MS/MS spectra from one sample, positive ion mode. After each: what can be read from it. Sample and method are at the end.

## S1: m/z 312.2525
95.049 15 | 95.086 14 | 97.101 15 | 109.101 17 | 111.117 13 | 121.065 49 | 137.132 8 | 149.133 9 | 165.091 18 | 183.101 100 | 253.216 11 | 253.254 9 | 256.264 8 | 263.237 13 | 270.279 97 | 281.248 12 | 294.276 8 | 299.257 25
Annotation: Best ion formula, uncertain: C18H34NO3+. This scan alone may not settle the call. Estimated probability 0.63. Retention 962 s.
Peak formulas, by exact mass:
- 256.264 C16H34NO+ (C2O2 lost)
- 253.254 C17H33O+ (CHNO2 lost)
- 253.216 C16H29O2+ (C2H5NO lost)
- 183.101 C10H15O3+
- 165.091 C10H13O2+
- 149.133 C11H17+
- 137.132 C10H17+
- 121.065 C8H9O+
- 111.117 C8H15+
- 109.101 C8H13+
- 97.101 C7H13+
- 95.086 C7H11+
- 95.049 C6H7O+

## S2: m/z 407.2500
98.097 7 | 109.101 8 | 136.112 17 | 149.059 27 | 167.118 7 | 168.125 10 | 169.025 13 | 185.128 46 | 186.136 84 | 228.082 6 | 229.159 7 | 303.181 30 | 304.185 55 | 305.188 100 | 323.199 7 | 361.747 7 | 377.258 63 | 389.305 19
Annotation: Low-mass fragments fit 136.112 C9H14N+, 109.101 C8H13+, 98.097 C6H12N+. No formula scored well. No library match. Retention 1001 s.

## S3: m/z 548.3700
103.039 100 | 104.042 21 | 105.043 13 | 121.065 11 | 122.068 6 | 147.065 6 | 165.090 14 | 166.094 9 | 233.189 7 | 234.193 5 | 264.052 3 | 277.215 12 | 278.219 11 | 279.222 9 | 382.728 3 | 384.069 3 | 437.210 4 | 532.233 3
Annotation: Best ion formula, uncertain: C28H55NO7P+. This scan alone may not settle the call. Estimated probability 0.69. Retention 1008 s.
Peak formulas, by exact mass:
- 277.215 C18H29O2+
- 233.189 C16H25O+
- 165.090 C10H13O2+
- 147.065 C6H11O4+
- 121.065 C8H9O+
- 103.039 C4H7O3+

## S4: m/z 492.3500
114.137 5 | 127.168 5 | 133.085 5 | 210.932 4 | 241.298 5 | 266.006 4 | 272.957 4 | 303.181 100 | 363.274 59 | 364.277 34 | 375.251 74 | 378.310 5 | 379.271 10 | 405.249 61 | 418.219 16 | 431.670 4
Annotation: Ranked ion formulas (unconfirmed): C25H50NO8+ (59% of fragment height). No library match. Retention 995 s.

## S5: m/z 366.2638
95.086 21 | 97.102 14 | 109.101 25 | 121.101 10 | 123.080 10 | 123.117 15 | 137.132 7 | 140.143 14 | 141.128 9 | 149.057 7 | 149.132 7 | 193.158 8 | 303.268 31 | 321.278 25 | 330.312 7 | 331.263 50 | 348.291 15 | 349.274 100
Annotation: Composition C21H36NO4+; not identified further. This scan alone may not settle the call. Retention 1029 s.

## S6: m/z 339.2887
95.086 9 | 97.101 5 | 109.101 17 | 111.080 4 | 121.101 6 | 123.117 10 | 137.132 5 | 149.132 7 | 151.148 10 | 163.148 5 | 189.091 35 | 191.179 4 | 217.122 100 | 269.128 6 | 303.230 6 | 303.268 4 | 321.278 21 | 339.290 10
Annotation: Composition C21H39O3+; not identified further. Some main peaks are unassigned, so the spectrum may be mixed. Retention 957 s.

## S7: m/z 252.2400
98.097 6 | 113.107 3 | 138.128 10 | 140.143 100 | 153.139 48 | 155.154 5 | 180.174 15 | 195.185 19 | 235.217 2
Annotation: Likely formula C15H29N3 ([M+H]+, ion C15H30N3+). Estimated probability 0.76. Retention 983 s.
Peak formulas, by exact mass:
- 195.185 C12H23N2+ (C3H7N lost)
- 180.174 C12H22N+ (C3H8N2 lost)
- 155.154 C9H19N2+ (C6H11N lost)
- 153.139 C9H17N2+ (C6H13N lost)
- 140.143 C9H18N+
- 138.128 C9H16N+
- 98.097 C6H12N+

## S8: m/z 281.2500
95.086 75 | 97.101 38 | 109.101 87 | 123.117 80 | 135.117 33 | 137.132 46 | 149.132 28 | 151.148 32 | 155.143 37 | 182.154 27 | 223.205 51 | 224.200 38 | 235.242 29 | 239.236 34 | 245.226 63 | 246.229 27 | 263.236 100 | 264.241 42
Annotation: No formula scored well. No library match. Retention 1026 s.

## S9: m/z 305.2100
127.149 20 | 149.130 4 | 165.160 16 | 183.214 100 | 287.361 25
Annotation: Composition C19H29O3+; not identified further. This scan alone may not settle the call. Some main peaks are unassigned, so the spectrum may be mixed. Retention 1015 s.

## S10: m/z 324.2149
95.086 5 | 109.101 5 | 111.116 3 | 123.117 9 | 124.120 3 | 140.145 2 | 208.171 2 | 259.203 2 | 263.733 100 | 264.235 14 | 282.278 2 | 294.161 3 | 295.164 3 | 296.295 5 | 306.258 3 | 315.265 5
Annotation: Low-mass fragments fit 123.117 C9H15+, 109.101 C8H13+, 95.086 C7H11+. No formula scored well. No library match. Retention 970 s.

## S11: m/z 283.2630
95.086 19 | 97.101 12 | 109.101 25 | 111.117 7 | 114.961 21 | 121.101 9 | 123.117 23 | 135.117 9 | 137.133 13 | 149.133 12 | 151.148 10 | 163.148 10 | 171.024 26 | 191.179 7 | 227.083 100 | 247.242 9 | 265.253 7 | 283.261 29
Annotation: Likely formula C18H34O2 ([M+H]+, ion C18H35O2+). Retention 1028 s.

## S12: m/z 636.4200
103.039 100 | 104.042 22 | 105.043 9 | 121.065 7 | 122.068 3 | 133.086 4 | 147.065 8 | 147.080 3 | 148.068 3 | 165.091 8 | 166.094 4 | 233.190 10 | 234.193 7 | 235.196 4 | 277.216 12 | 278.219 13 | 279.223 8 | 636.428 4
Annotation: Best ion formula, uncertain: C32H60NO11+. The selected precursor is its M+2 isotope peak. Estimated probability 0.64. Retention 964 s.

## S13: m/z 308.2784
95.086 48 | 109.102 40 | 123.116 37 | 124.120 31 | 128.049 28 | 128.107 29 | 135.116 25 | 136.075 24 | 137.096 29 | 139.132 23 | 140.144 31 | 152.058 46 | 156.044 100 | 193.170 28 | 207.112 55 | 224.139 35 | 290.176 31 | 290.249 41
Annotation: Low-mass fragments fit 95.086 C7H11+. No formula scored well. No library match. Retention 959 s.

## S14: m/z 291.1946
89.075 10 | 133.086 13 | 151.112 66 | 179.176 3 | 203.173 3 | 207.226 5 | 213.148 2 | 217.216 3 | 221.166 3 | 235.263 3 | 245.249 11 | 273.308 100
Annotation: Composition C18H27O3+; not identified further. This scan alone may not settle the call. Some main peaks are unassigned, so the spectrum may be mixed. Retention 952 s.

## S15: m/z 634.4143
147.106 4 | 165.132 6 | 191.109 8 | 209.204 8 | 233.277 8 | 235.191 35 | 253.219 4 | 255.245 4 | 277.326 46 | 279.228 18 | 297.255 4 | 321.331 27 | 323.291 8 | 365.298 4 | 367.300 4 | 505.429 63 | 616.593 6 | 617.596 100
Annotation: Composition C32H60NO11+; not identified further. This scan alone may not settle the call. Some main peaks are unassigned, so the spectrum may be mixed. Retention 961 s.

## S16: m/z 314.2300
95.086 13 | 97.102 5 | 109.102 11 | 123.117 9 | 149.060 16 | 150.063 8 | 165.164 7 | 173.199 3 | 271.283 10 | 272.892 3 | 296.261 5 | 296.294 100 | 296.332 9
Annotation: Low-mass fragments fit 109.102 C8H13+, 95.086 C7H11+. No formula scored well. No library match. Retention 973 s.

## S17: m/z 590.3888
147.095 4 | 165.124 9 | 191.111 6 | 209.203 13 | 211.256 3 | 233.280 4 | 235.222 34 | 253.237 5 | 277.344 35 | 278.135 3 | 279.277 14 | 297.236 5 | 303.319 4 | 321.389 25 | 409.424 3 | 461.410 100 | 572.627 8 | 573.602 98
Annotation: Composition C30H56NO10+; not identified further. This scan alone may not settle the call. Some main peaks are unassigned, so the spectrum may be mixed. Retention 982 s.

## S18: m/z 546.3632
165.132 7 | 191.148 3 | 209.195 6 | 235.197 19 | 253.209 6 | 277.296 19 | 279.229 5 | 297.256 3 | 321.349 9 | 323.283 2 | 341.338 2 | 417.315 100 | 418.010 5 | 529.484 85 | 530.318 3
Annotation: Composition C28H52NO9+; not identified further. This scan alone may not settle the call. Some main peaks are unassigned, so the spectrum may be mixed. Retention 1004 s.

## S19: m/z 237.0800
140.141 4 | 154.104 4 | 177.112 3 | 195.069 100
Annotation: Mass differences fit C2H2O to 195.069. Ranked ion formulas (unconfirmed): C9H17O5S+ (46% of fragment height). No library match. Retention 1017 s.

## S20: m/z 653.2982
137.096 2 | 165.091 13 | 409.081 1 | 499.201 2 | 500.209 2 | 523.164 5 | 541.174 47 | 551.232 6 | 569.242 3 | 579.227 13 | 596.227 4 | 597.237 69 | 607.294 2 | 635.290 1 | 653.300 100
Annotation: Mass differences fit C4H8 to 597.237. Ranked ion formulas (unconfirmed): C29H49O16+ (95% of fragment height). The first would be C29H48O16 as [M+H]+. Under C29H49O16+: main product ions: 597.237 C25H41O16+, 579.227 C25H39O15+, 569.242 C24H41O15+, 551.232 C24H39O14+, 541.174 C21H33O16+, 523.164 C21H31O15+, 165.091 C10H13O2+. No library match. Retention 1011 s.

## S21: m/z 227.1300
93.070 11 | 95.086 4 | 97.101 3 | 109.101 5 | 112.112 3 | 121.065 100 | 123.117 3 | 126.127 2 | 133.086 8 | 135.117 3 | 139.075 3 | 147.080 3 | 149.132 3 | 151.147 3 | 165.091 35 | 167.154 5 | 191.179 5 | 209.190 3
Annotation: Low-mass fragments fit 167.154 C10H19N2+, 109.101 C8H13+, 93.070 C7H9+. No formula scored well. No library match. Retention 966 s.

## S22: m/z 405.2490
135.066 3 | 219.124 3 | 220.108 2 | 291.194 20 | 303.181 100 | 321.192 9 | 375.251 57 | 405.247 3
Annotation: Ranked ion formulas (unconfirmed): C21H33N4O4+ (100% of fragment height). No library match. Retention 989 s.

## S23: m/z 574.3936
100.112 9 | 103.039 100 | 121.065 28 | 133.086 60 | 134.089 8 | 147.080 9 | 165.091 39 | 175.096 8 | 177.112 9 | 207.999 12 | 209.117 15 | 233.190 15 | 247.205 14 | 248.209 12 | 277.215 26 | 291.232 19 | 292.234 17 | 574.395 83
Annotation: Best ion formula, uncertain: C30H56NO9+. Estimated probability 0.81. Retention 1018 s.
Peak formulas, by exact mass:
- 574.395 C30H56NO9+ (precursor)
- 291.232 C19H31O2+
- 277.215 C18H29O2+
- 247.205 C17H27O+
- 233.190 C16H25O+
- 209.117 C12H17O3+
- 177.112 C8H17O4+
- 175.096 C8H15O4+
- 165.091 C10H13O2+
- 147.080 C10H11O+
- 133.086 C6H13O3+
- 121.065 C8H9O+
- 103.039 C4H7O3+

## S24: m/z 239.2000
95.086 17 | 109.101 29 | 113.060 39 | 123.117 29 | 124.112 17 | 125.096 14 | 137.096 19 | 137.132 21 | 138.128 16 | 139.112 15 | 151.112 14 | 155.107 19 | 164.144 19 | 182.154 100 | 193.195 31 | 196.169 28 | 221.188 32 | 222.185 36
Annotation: Likely formula C15H26O2 ([M+H]+, ion C15H27O2+). Estimated probability 0.81. Retention 974 s.
Peak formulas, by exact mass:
- 193.195 C14H25+ (CH2O2 lost)
- 155.107 C9H15O2+ (C6H12 lost)
- 151.112 C10H15O+ (C5H12O lost)
- 139.112 C9H15O+
- 137.132 C10H17+
- 137.096 C9H13O+
- 125.096 C8H13O+
- 123.117 C9H15+
- 113.060 C6H9O2+
- 109.101 C8H13+
- 95.086 C7H11+

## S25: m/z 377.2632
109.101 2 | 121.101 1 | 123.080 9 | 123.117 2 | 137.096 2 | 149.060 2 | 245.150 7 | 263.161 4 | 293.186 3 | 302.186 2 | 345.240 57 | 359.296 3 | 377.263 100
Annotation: Ranked ion formulas (unconfirmed): C18H37N2O6+ (77% of fragment height). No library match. Retention 952 s.

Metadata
Species: Homo sapiens
Mass spectrometer: LTQ Orbitrap Velos
Time: 12 h
Treatment: icMERS-CoV infection
Method: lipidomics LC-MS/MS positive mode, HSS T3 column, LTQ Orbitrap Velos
Material: primary human airway epithelial cells
Title: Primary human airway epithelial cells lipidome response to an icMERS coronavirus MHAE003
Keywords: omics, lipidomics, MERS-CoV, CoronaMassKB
